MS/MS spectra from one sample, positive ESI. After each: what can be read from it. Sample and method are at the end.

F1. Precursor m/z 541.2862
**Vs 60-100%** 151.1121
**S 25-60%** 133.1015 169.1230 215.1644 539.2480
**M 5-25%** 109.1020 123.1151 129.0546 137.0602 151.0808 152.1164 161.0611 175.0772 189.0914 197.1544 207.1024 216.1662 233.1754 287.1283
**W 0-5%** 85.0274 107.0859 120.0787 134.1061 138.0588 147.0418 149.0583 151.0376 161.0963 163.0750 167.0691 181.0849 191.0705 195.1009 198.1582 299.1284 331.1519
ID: Ion formula probably C24H45O13+. Confidence 0.80. Eluted at 4.0 min.
Assigned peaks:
109.1020 = C8H13+
129.0546 = C6H9O3+
133.1015 = C10H13+
137.0602 = C8H9O2+
151.1121 = C10H15O+
163.0750 = C10H11O2+
169.1230 = C10H17O2+
189.0914 = C12H13O2+
191.0705 = C11H11O3+
197.1544 = C12H21O2+
207.1024 = C12H15O3+
215.1644 = C12H23O3+
233.1754 = C12H25O4+
287.1283 = C17H19O4+

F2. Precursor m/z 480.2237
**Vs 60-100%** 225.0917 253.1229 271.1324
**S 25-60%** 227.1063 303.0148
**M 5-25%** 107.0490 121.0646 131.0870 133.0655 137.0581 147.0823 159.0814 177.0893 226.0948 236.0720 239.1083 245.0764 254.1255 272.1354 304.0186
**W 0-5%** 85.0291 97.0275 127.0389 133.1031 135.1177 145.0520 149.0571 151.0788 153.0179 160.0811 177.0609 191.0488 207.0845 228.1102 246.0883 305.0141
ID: Likely formula C24H30O9 ([M+NH4]+, ion C24H34NO9+). Confidence 0.81. Eluted at 4.0 min.
Candidates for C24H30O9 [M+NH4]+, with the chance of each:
OCCCc1ccc2c(c1)C(CO)C(c1ccc(OC3OC(CO)C(O)C(O)C3O)cc1)O2, p=0.09
OCCCc1ccc2c(c1)C(COC1OC(CO)C(O)C(O)C1O)C(c1ccc(O)cc1)O2 (in silico), p=0.05
something else, p=0.86
Assigned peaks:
107.0490 = C7H7O+
121.0646 = C8H9O+
133.0655 = C9H9O+
159.0814 = C11H11O+
225.0917 = C15H13O2+
227.1063 = C15H15O2+
253.1229 = C17H17O2+
271.1324 = C17H19O3+

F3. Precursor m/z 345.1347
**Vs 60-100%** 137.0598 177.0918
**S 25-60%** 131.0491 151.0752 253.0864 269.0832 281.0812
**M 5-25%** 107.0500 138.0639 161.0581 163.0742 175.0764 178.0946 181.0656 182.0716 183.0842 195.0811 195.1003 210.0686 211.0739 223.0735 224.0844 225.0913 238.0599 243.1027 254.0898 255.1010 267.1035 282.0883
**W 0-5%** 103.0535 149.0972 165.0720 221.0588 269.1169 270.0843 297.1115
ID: No annotation. Eluted at 4.0 min.

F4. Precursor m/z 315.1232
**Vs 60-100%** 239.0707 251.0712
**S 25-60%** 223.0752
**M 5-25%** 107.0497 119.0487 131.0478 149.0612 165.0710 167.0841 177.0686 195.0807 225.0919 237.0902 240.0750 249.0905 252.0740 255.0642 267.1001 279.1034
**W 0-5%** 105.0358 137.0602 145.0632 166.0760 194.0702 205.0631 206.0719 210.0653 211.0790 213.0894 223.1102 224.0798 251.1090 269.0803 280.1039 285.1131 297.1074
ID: Likely formula C18H18O5 ([M+H]+, ion C18H19O5+). Confidence 0.80. Eluted at 4.0 min.
Candidates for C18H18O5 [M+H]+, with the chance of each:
3-[3-(3,4,5-trimethoxyphenyl)phenyl]prop-2-enoic acid, COc1cc(-c2cccc(C=CC(=O)O)c2)cc(OC)c1OC, p=0.21
3-Methoxymollugin, COC(=O)c1c2c(c3ccccc3c1O)OC(C)(C)C(OC)=C2, p=0.14
something else, p=0.65
Assigned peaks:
107.0497 = C7H7O+
119.0487 = C8H7O+
195.0807 = C14H11O+
223.0752 = C15H11O2+ (C3H8O3 lost)
225.0919 = C15H13O2+ (C3H6O3 lost)
237.0902 = C16H13O2+ (C2H6O3 lost)
239.0707 = C15H11O3+ (C3H8O2 lost)
249.0905 = C17H13O2+ (CH6O3 lost)
251.0712 = C16H11O3+ (C2H8O2 lost)
269.0803 = C16H13O4+ (C2H6O lost)

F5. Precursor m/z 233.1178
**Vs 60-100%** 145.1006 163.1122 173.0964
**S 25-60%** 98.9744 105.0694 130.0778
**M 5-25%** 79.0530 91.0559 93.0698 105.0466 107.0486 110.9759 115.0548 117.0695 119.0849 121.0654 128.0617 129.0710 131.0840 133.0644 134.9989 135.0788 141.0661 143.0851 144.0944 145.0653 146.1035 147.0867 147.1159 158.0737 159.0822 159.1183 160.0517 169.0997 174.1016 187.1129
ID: Likely formula C14H16O3 ([M+H]+, ion C14H17O3+). Confidence 0.78. Eluted at 4.1 min.
Assigned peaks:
93.0698 = C7H9+
105.0694 = C8H9+
107.0486 = C7H7O+
115.0548 = C9H7+
117.0695 = C9H9+
119.0849 = C9H11+
121.0654 = C8H9O+
128.0617 = C10H8+•
130.0778 = C10H10+•
133.0644 = C9H9O+
143.0851 = C11H11+ (C3H6O3 lost)
145.0653 = C10H9O+ (C4H8O2 lost)
145.1006 = C11H13+ (C3H4O3 lost)
147.1159 = C11H15+ (C3H2O3 lost)
158.0737 = C11H10O+•
163.1122 = C11H15O+ (C3H2O2 lost)
173.0964 = C12H13O+ (C2H4O2 lost)

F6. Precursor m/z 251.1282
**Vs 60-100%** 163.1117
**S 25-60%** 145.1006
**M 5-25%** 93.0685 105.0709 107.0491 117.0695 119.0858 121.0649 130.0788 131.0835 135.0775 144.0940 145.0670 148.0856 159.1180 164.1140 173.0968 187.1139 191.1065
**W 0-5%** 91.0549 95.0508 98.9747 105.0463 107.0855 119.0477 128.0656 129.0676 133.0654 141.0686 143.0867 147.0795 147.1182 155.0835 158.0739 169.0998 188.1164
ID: Likely formula C14H18O4 ([M+H]+, ion C14H19O4+). Confidence 0.74. Eluted at 4.1 min.
Assigned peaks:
91.0549 = C7H7+
105.0709 = C8H9+
107.0491 = C7H7O+
117.0695 = C9H9+
119.0858 = C9H11+
121.0649 = C8H9O+
133.0654 = C9H9O+
145.1006 = C11H13+
163.1117 = C11H15O+ (C3H4O3 lost)
173.0968 = C12H13O+ (C2H6O3 lost)
191.1065 = C12H15O2+ (C2H4O2 lost)

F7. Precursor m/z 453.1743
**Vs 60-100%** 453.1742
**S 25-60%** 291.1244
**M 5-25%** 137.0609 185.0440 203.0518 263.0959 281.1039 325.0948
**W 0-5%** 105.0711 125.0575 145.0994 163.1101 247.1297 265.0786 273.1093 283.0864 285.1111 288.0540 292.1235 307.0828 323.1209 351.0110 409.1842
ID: Likely formula C20H30O10 ([M+Na]+, ion C20H30NaO10+). Eluted at 4.1 min.

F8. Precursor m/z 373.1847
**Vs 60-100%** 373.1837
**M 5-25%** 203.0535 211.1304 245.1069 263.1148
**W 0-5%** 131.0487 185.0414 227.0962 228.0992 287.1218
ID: Ion formula probably C16H30NaO8+. A better scan would help confirm this. Eluted at 4.3 min.

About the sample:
Source given for the study: food metagenome
MS platform: maXis
Method: dilution 1x
Material: raspberry
Data set: GFOP - subsets - Qemistree
